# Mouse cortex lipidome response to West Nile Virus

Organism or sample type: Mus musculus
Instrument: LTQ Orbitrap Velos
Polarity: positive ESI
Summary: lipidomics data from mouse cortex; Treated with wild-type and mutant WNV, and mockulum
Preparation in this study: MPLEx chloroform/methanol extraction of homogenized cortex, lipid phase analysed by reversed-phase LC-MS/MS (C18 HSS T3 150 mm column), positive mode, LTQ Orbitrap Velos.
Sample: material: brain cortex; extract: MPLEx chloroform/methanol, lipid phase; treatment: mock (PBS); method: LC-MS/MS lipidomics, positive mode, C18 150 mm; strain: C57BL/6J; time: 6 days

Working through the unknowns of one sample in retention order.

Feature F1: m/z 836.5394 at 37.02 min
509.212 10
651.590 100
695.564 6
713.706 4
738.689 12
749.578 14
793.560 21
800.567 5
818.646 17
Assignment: Composition C46H79NO10P+; not identified further. A better scan would help confirm this.

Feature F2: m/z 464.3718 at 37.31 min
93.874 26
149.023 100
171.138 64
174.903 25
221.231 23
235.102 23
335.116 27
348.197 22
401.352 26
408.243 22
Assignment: Composition C28H50NO4+; not identified further.

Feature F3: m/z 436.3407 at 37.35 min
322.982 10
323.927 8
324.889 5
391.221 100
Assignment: Tentative composition C26H46NO4+. A better scan would help confirm this. Much of the strong signal is not assigned to this ion.

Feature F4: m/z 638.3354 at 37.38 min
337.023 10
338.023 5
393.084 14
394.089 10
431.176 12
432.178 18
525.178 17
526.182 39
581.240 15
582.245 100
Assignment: Tentative composition C33H54NO7P2+. This ion alone may not settle the call. Much of the strong signal is not assigned to this ion.

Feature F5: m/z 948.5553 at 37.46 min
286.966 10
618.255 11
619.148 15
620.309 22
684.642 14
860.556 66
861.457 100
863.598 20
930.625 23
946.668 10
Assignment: Tentative composition C51H83NO13P+. This ion alone may not settle the call.

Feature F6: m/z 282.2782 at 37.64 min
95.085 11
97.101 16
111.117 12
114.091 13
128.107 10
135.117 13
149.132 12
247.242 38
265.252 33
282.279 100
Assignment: Tentatively the lipid FA 18:1 amide (C18H35NO, [M+H]+).
Peak formulas, by exact mass: 95.085 C7H11+; 97.101 C7H13+; 111.117 C8H15+; 114.091 C6H12NO+; 128.107 C7H14NO+; 135.117 C10H15+; 149.132 C11H17+; 247.242 C18H31+ (H2O + NH3 lost); 265.252 C18H33O+ (NH3 lost); 282.279 precursor

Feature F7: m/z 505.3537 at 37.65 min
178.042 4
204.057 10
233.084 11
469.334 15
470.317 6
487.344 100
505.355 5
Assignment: Mass differences fit H2O to 487.344, 2 H2O to 469.334. Ranked ion formulas (unconfirmed): C30H50ClN2O2+ (score 0.26, explains 100%).

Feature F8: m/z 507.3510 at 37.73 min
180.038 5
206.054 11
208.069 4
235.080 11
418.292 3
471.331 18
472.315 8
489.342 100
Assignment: Mass differences fit H2O to 489.342, 2 H2O to 471.331.

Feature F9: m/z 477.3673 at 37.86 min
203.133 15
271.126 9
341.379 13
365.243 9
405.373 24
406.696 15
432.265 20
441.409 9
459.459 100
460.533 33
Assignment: Tentative composition C28H49N2O4+. A better scan would help confirm this.

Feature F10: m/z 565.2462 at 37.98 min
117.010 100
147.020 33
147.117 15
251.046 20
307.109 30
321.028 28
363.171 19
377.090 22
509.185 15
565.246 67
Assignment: Mass differences fit C4H8 to 509.185. Small ions: 147.117 C11H15+.

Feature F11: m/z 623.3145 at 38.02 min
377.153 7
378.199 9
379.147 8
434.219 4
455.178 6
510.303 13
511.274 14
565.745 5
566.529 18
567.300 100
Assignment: Tentative composition C33H51O7P2+. What was isolated is the M+2 isotope of that ion.

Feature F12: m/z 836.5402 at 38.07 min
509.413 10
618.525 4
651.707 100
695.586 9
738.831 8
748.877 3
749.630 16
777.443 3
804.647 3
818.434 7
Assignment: Composition C46H79NO10P+; not identified further. A better scan would help confirm this. Much of the strong signal is not assigned to this ion.

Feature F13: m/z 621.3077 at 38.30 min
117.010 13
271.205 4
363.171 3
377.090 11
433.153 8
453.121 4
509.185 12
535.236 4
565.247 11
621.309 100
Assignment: [M+H]+ of C33H50O7P2; best candidate, uncertain: CC(C)(C)c1ccc(OP2OCC3(CO2)COP(=O)(Oc2ccc(C(C)(C)C)cc2C(C)(C)C)OC3)c(C(C)(C)C)c1.
Peak formulas, by exact mass: 271.205 C19H27O+; 363.171 C20H28O4P+; 377.090 C15H23O7P2+; 433.153 C19H31O7P2+; 453.121 C21H27O7P2+; 509.185 C25H35O7P2+; 535.236 C28H41O6P2+ (C5H10O lost); 565.247 C29H43O7P2+ (C4H8 lost); 621.309 precursor
Ranked candidates for C33H50O7P2 [M+H]+: CC(C)(C)c1ccc(OP2OCC3(CO2)COP(=O)(Oc2ccc(C(C)(C)C)cc2C(C)(C)C)OC3)c(C(C)(C)C)c1 (55%); none of these (45%)

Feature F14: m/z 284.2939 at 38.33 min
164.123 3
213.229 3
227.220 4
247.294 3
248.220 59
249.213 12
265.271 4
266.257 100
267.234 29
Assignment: Tentative composition C18H38NO+. Much of the strong signal is not assigned to this ion.

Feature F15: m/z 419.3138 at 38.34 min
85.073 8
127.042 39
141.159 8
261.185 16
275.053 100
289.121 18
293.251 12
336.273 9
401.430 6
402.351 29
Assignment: Composition C26H43O4+; not identified further. A better scan would help confirm this. Much of the strong signal is not assigned to this ion.

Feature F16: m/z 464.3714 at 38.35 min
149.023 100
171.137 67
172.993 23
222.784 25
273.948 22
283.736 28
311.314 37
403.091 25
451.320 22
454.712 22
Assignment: Ion C28H50NO4+, likely [M+NH4]+ of C28H46O4; structure open.

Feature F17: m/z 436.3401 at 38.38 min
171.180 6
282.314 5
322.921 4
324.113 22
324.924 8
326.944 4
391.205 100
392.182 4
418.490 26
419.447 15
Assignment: Tentative composition C26H46NO4+. A better scan would help confirm this. Much of the strong signal is not assigned to this ion.

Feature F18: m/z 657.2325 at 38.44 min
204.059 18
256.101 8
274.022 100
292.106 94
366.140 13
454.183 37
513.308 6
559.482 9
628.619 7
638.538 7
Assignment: Tentative composition C25H41N2O18+. Class: Organooxygen compounds.
Peak formulas, by exact mass: 292.106 C14H16N2O5+•; 366.140 C17H22N2O7+•; 454.183 C22H30O10+•
Ranked candidates for C25H42N2O19 [M+H-H2O]+: 6'-SLN, CC(=O)NC1C(O)OC(CO)C(OC2OC(COC3(C(=O)O)CC(O)C(NC(C)=O)C(C(O)C(O)CO)O3)C(O)C(O)C2O)C1O (7%); beta-Galp-(1->3)-[beta-Neup5Ac-(2->6)]-GalpNAc, CC(=O)NC1C(O)CC(OCC2OC(O)C(NC(C)=O)C(OC3OC(CO)C(O)C(O)C3O)C2O)(C(=O)O)OC1C(O)C(O)CO (6%); none of these (87%)

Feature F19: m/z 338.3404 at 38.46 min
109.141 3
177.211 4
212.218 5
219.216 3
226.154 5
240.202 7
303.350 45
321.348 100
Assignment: Composition C22H44NO+; not identified further. A better scan would help confirm this. Much of the strong signal is not assigned to this ion.

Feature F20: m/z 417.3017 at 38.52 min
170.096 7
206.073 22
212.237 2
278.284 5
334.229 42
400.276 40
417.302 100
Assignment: Mass differences fit NH3 to 400.276. Small ions: 170.096 C12H12N+. Ranked ion formulas (unconfirmed): C26H42ClN2+ (score 0.34, explains 100%).

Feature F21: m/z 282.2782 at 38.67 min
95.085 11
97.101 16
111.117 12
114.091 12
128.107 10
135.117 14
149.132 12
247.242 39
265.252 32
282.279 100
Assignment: Tentatively the lipid FA 18:1 amide (C18H35NO, [M+H]+).
Peak formulas, by exact mass: 95.085 C7H11+; 97.101 C7H13+; 111.117 C8H15+; 114.091 C6H12NO+; 128.107 C7H14NO+; 135.117 C10H15+; 149.132 C11H17+; 247.242 C18H31+ (H2O + NH3 lost); 265.252 C18H33O+ (NH3 lost); 282.279 precursor

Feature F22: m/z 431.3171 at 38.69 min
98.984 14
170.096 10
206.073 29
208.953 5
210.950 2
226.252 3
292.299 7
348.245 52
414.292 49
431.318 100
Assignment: Mass differences fit NH3 to 414.292. Small ions: 170.096 C12H12N+. Ranked ion formulas (unconfirmed): C27H44ClN2+ (score 0.45, explains 79%).

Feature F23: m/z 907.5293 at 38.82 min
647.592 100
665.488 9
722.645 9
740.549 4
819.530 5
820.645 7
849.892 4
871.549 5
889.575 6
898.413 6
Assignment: Tentative composition C49H80O13P+. A better scan would help confirm this. Much of the strong signal is not assigned to this ion.

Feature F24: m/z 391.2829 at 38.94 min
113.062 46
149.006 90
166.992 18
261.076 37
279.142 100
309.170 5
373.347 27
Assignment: Tentative composition C24H39O4+. A better scan would help confirm this. Much of the strong signal is not assigned to this ion.

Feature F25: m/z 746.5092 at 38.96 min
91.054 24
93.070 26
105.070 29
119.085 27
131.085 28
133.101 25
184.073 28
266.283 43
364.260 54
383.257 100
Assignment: Tentative composition C43H73NO7P+.
Peak formulas, by exact mass: 91.054 C7H7+; 93.070 C7H9+; 105.070 C8H9+; 119.085 C9H11+; 131.085 C10H11+; 133.101 C10H13+; 184.073 C5H15NO4P+; 266.283 C18H36N+; 364.260 C18H39NO4P+; 383.257 C25H35O3+

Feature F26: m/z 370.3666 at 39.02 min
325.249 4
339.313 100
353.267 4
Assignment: Tentative composition C23H48NO2+.

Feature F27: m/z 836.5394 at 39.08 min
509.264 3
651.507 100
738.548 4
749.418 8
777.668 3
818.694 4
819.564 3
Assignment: Composition C46H79NO10P+; not identified further. A better scan would help confirm this.
Peak formulas, by exact mass: 651.507 C39H72O5P+

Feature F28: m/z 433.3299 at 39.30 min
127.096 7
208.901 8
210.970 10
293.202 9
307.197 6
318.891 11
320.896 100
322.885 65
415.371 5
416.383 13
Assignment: Tentative composition C27H45O4+. This ion alone may not settle the call. Much of the strong signal is not assigned to this ion.

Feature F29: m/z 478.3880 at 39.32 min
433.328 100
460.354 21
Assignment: Tentative composition C29H52NO4+. A better scan would help confirm this.

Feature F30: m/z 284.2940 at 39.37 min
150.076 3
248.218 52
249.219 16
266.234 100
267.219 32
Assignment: Tentative composition C18H38NO+. A better scan would help confirm this. Much of the strong signal is not assigned to this ion.
